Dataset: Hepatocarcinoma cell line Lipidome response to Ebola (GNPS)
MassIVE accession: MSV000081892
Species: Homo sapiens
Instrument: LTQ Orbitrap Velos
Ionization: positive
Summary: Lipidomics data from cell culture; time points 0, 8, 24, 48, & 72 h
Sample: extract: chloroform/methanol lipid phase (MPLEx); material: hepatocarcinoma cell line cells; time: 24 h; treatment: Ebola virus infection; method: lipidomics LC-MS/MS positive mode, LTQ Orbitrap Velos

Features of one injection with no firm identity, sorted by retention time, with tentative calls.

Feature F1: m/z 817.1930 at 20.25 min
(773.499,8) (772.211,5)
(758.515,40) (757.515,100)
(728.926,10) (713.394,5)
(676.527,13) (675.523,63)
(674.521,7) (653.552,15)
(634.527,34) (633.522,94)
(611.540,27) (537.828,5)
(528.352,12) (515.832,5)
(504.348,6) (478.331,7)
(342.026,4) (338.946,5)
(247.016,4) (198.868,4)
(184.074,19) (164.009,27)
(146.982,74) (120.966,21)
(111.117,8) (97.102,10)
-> Small ions: 111.117 C8H15+, 97.102 C7H13+. No formula scored well. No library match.

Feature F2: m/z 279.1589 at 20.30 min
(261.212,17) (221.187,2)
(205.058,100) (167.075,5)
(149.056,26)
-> The ion is C16H23O4+. This scan alone may not settle the call. Some main peaks are unassigned, so the spectrum may be mixed.

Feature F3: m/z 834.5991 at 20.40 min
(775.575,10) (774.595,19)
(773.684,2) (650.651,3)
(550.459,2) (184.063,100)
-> Best ion formula, uncertain: C48H85NO8P+. Some main peaks are unassigned, so the spectrum may be mixed.
